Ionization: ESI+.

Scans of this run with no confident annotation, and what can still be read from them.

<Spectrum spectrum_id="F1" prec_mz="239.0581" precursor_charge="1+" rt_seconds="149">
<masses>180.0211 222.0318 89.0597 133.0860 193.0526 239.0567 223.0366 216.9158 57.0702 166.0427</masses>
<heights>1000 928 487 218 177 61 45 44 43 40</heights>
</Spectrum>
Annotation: Likely formula C11H11ClN2O2 ([M+H]+, ion C11H12ClN2O2+). The call may need more than this one scan. Confidence 0.70.
Ranked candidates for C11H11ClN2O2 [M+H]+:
NC(Cc1c[nH]c2cc(Cl)ccc12)C(=O)O 20%
NC(Cc1c[nH]c2c(Cl)cccc12)C(=O)O 7%
2-amino-3-(4-chloro-1H-indol-3-yl)propanoic acid, NC(Cc1c[nH]c2cccc(Cl)c12)C(=O)O 4%
5-chloro-dl-tryptophan, NC(Cc1c[nH]c2ccc(Cl)cc12)C(=O)O 3%
not listed 66%
Peaks:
239.0567 C11H12ClN2O2+ precursor
222.0318 C11H9ClNO2+
193.0526 C10H10ClN2+
180.0211 C9H7ClNO+
166.0427 C9H9ClN+
57.0702 C4H9+

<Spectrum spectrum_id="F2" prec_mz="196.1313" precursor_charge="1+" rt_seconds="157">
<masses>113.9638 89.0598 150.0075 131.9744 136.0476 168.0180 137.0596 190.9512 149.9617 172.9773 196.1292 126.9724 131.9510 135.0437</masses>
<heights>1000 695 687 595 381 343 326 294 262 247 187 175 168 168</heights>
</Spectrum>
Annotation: Fragments with one fitting formula: 89.0598 C4H9O2+. Possible markers: 89.0598 (polyethylene glycol unit).

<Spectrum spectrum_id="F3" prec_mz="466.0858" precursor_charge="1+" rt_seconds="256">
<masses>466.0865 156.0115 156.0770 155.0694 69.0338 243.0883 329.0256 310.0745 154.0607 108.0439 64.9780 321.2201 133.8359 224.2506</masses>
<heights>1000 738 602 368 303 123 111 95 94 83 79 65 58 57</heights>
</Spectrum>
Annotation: [M+H]+ of C18H19N5O6S2, probably COc1cc(NS(=O)(=O)c2ccc(NS(=O)(=O)c3ccc(N)cc3)cc2)nc(OC)n1. Likely class: Benzene and substituted derivatives. Confidence 0.74.
Ranked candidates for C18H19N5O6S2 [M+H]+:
COc1cc(NS(=O)(=O)c2ccc(NS(=O)(=O)c3ccc(N)cc3)cc2)nc(OC)n1 74%
not listed 26%
Peaks:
466.0865 C18H20N5O6S2+ precursor
329.0256 C12H13N2O5S2+
156.0770 C6H10N3O2+ (piece *Nc1cc(OC)nc(OC)n1)
156.0115 C6H6NO2S+ (piece *S(=O)(=O)c1ccc(N)cc1)
155.0694 C8H11O3+
154.0607 C6H8N3O2+ (piece *Nc1cc(OC)nc(OC)n1)
108.0439 C6H6NO+
69.0338 C4H5O+

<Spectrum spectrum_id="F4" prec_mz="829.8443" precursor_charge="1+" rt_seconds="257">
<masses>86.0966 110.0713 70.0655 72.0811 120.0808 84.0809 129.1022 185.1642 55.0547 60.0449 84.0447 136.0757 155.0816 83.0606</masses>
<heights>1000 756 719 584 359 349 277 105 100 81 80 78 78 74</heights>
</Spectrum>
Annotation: Fragments with one fitting formula: 155.0816 C7H11N2O2+, 136.0757 C8H10NO+, 129.1022 C6H13N2O+, 120.0808 C8H10N+, 110.0713 C5H8N3+, 86.0966 C5H12N+, 84.0809 C5H10N+, 84.0447 C4H6NO+, 83.0606 C4H7N2+, 72.0811 C4H10N+, 70.0655 C4H8N+, 60.0449 C2H6NO+, 55.0547 C4H7+. Possible markers: 120.0808 (phenylalanine immonium), 110.0713 (histidine immonium), 86.0966 (leucine or isoleucine immonium).

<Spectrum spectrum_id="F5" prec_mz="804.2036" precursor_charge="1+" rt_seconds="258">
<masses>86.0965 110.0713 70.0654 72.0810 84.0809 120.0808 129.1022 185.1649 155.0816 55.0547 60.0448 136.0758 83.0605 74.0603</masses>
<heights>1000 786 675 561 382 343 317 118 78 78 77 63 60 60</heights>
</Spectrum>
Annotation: Fragments with one fitting formula: 155.0816 C7H11N2O2+, 136.0758 C8H10NO+, 129.1022 C6H13N2O+, 120.0808 C8H10N+, 110.0713 C5H8N3+, 86.0965 C5H12N+, 84.0809 C5H10N+, 83.0605 C4H7N2+, 74.0603 C3H8NO+, 72.0810 C4H10N+, 70.0654 C4H8N+, 60.0448 C2H6NO+, 55.0547 C4H7+. Possible markers: 120.0808 (phenylalanine immonium), 110.0713 (histidine immonium), 86.0965 (leucine or isoleucine immonium).

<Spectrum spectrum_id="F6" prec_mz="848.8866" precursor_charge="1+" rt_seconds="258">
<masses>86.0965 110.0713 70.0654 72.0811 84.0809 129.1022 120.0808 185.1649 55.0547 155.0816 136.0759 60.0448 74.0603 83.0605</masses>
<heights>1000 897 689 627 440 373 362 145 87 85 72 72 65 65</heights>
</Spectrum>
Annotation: Fragments with one fitting formula: 155.0816 C7H11N2O2+, 136.0759 C8H10NO+, 129.1022 C6H13N2O+, 120.0808 C8H10N+, 110.0713 C5H8N3+, 86.0965 C5H12N+, 84.0809 C5H10N+, 83.0605 C4H7N2+, 74.0603 C3H8NO+, 72.0811 C4H10N+, 70.0654 C4H8N+, 60.0448 C2H6NO+, 55.0547 C4H7+. Possible markers: 120.0808 (phenylalanine immonium), 110.0713 (histidine immonium), 86.0965 (leucine or isoleucine immonium).

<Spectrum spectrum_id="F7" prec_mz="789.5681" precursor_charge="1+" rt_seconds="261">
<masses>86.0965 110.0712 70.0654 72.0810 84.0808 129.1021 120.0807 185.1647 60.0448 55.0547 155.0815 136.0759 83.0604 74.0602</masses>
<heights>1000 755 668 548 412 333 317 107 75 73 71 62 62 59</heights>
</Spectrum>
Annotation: Fragments with one fitting formula: 155.0815 C7H11N2O2+, 136.0759 C8H10NO+, 129.1021 C6H13N2O+, 120.0807 C8H10N+, 110.0712 C5H8N3+, 86.0965 C5H12N+, 84.0808 C5H10N+, 83.0604 C4H7N2+, 74.0602 C3H8NO+, 72.0810 C4H10N+, 70.0654 C4H8N+, 60.0448 C2H6NO+, 55.0547 C4H7+. Possible markers: 120.0807 (phenylalanine immonium), 110.0712 (histidine immonium), 86.0965 (leucine or isoleucine immonium).

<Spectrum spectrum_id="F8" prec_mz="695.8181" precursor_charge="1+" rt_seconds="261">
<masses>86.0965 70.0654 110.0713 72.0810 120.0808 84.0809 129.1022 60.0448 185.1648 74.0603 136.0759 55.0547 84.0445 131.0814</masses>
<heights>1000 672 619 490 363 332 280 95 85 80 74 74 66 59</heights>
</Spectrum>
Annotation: Fragments with one fitting formula: 136.0759 C8H10NO+, 131.0814 C5H11N2O2+, 129.1022 C6H13N2O+, 120.0808 C8H10N+, 110.0713 C5H8N3+, 86.0965 C5H12N+, 84.0809 C5H10N+, 84.0445 C4H6NO+, 74.0603 C3H8NO+, 72.0810 C4H10N+, 70.0654 C4H8N+, 60.0448 C2H6NO+, 55.0547 C4H7+. Possible markers: 120.0808 (phenylalanine immonium), 110.0713 (histidine immonium), 86.0965 (leucine or isoleucine immonium).
